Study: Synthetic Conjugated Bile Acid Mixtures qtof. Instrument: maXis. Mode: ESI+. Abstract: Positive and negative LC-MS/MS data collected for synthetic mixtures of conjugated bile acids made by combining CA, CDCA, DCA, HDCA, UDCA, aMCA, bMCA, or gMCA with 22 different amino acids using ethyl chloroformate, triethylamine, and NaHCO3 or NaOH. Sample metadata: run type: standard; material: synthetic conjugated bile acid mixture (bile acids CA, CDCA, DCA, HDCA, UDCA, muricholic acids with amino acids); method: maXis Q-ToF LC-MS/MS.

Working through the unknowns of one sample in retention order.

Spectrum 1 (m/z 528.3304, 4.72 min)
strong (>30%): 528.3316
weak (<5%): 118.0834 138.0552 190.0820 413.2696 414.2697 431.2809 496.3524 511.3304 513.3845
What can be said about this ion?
Ion formula probably C29H47NNaO6+.

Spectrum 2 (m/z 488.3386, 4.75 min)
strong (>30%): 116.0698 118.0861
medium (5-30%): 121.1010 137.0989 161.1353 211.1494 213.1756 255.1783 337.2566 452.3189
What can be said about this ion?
The ion is C29H46NO5+.

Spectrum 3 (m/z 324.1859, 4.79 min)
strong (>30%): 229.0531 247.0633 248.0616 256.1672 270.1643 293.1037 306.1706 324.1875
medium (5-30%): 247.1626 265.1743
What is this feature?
No confident formula. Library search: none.

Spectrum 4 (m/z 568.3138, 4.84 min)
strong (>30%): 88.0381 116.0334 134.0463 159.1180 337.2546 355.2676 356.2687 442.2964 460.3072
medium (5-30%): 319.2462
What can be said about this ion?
Ion formula probably C29H46NO10+.
Assigned peaks: m/z 134.0463 C4H8NO4+ | m/z 159.1180 C12H15+ | m/z 337.2546 C24H33O+ | m/z 355.2676 C24H35O2+ | m/z 442.2964 C27H40NO4+ | m/z 460.3072 C27H42NO5+

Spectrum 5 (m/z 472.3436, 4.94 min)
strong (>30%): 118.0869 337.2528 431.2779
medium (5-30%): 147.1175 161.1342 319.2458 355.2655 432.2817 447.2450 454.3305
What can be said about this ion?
The ion is C29H46NO4+.

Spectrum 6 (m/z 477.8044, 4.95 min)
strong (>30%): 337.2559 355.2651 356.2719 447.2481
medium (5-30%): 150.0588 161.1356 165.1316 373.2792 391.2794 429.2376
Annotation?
No confident formula. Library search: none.

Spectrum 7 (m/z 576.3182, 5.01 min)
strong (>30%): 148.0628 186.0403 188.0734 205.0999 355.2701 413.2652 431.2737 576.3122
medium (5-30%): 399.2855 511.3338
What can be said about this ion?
No confident formula. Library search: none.

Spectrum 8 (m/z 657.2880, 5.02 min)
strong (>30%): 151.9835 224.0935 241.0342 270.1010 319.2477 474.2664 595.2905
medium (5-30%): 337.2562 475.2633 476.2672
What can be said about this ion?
No confident formula. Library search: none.

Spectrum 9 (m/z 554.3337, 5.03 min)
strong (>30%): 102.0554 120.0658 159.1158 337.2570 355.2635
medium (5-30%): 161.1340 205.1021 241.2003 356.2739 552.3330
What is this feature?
Small ions: 161.1340 C12H17+, 120.0658 C4H10NO3+, 102.0554 C4H8NO2+. No confident formula. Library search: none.

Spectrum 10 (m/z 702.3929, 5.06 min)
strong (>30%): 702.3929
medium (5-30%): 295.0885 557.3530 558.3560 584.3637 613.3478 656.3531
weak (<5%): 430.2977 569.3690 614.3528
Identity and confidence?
Neutral losses: C2H6O to 656.3531. No confident formula. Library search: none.

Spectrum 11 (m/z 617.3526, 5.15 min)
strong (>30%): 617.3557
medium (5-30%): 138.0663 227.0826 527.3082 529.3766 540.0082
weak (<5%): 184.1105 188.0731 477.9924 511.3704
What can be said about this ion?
C35H50N2NaO6+; most likely C35H50N2O6 as [M+Na]+. No structure assigned. This scan alone may not settle the call.
Assigned peaks: m/z 184.1105 C11H15NNa+ | m/z 188.0731 C11H10NO2+ | m/z 511.3704 C33H48N2NaO+ | m/z 529.3766 C33H50N2NaO2+ | m/z 617.3557 C35H50N2NaO6+ precursor
Ranked candidates for C35H50N2O6 [M+Na]+: CC(CCC(=O)O)C1CCC2C3C(O)CC4CC(NC(Cc5c[nH]c6ccccc56)C(=O)O)CCC4(C)C3CC(O)C12C: 0.08 | Trp-bMCA, CC(CCC(=O)NC(Cc1c[nH]c2ccccc12)C(=O)O)C1CCC2C3C(O)C(O)C4CC(O)CCC4(C)C3CCC12C (in silico): 0.04 | not listed: 0.88

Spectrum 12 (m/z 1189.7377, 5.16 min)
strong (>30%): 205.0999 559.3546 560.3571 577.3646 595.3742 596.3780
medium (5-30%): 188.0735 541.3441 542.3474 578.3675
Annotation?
The ion is C70H101N4O12+. Some main peaks are unassigned, so the spectrum may be mixed.

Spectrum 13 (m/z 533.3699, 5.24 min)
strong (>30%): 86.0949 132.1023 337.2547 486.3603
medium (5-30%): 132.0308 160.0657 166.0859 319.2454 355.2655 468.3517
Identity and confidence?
No confident formula. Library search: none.

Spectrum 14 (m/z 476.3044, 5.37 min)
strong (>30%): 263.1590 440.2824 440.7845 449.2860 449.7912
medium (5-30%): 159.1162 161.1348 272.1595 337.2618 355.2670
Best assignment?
Ion formula probably C27H42NO6+. This scan alone may not settle the call.

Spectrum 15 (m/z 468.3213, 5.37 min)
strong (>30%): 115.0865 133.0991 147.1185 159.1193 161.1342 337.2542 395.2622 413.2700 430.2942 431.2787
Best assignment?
Small ions: 161.1342 C12H17+, 147.1185 C11H15+, 115.0865 C5H11N2O+. No confident formula. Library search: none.

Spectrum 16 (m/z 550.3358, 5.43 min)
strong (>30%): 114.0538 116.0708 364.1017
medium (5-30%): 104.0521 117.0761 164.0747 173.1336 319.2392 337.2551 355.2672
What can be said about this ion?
Small ions: 116.0708 C5H10NO2+. No confident formula. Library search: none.

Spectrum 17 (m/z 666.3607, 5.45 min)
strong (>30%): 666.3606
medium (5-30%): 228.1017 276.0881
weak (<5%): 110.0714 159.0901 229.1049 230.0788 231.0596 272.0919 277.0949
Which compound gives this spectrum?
Formula candidates: C33H52N3O11+ (score 0.09, explains 88%). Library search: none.

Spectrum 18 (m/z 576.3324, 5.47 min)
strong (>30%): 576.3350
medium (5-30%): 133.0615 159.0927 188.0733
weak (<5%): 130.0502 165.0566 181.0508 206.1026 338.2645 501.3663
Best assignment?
Ion formula probably C33H47NNaO6+. Another ion of the same compound would help confirm this.

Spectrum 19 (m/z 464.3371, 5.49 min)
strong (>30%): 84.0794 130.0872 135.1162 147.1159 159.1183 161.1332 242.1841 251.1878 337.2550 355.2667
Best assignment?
Ion formula probably C27H46NO5+. This scan alone may not settle the call.
Assigned peaks: m/z 130.0872 C6H12NO2+ | m/z 159.1183 C12H15+ | m/z 161.1332 C12H17+ | m/z 251.1878 C12H27O5+ | m/z 337.2550 C24H33O+ | m/z 355.2667 C24H35O2+

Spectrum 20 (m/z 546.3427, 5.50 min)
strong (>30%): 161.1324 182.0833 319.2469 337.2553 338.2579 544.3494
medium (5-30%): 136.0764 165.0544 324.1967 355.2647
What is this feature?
Ion formula probably C31H48NO7+.
Assigned peaks: m/z 136.0764 C8H10NO+ | m/z 161.1324 C12H17+ | m/z 165.0544 C9H9O3+ | m/z 182.0833 C9H12NO3+ | m/z 319.2469 C24H31+ | m/z 324.1967 C21H26NO2+ | m/z 337.2553 C24H33O+ | m/z 355.2647 C24H35O2+

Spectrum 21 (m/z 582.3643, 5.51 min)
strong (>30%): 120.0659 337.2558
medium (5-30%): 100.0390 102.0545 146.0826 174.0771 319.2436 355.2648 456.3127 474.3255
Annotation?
Small ions: 146.0826 C6H12NO3+, 120.0659 C4H10NO3+, 102.0545 C4H8NO2+. No confident formula. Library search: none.

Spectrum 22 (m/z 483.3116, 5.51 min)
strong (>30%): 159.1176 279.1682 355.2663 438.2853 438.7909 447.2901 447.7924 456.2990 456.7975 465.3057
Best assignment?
Ion formula probably C30H43O5+. This spectrum alone may not be enough to confirm it. Some main peaks are unassigned, so the spectrum may be mixed.

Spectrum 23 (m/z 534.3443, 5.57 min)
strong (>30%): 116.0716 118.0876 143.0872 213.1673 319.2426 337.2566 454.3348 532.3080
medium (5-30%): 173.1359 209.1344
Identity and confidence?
Small ions: 143.0872 C11H11+, 118.0876 C5H12NO2+, 116.0716 C5H10NO2+. No confident formula. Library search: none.

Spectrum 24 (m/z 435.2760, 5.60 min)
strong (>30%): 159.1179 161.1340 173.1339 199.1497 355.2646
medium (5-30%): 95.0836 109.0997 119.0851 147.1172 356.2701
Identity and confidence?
Ion formula probably C25H39O6+. This scan alone may not settle the call.
Assigned peaks: m/z 119.0851 C9H11+ | m/z 147.1172 C11H15+ | m/z 159.1179 C12H15+ | m/z 161.1340 C12H17+ | m/z 173.1339 C13H17+ | m/z 199.1497 C15H19+ | m/z 355.2646 C24H35O2+

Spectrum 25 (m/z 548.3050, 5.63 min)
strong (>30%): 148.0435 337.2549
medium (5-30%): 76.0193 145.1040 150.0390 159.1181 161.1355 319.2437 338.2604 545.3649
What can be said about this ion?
Ion formula probably C26H46NO11+. This spectrum alone may not be enough to confirm it.

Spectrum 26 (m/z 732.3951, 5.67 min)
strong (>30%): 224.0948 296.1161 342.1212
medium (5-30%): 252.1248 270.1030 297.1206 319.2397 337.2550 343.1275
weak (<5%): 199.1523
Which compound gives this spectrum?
Ion formula probably C39H58NO12+. This scan alone may not settle the call.
Assigned peaks: m/z 224.0948 C11H14NO4+ | m/z 252.1248 C13H18NO4+ | m/z 296.1161 C14H18NO6+ | m/z 337.2550 C24H33O+ | m/z 342.1212 C15H20NO8+

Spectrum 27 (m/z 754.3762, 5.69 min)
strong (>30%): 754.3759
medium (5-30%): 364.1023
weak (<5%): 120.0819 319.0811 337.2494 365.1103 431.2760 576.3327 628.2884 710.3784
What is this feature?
Small ions: 120.0819 C8H10N+. Formula candidates: C48H52NO7+ (score 0.11, explains 88%). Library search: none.

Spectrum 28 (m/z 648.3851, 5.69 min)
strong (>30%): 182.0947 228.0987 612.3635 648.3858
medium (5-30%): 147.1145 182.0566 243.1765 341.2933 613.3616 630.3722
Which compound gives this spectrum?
Neutral losses: 2 H2O to 612.3635. Formula candidates: C32H55N3NaO9+ (score 0.19, explains 88%). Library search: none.

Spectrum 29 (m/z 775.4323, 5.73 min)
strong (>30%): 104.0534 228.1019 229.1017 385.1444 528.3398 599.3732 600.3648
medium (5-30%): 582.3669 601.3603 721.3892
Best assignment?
No confident formula. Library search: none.

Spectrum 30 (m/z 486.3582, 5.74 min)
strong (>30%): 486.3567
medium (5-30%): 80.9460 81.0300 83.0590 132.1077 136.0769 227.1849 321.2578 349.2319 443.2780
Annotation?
No confident formula. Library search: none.
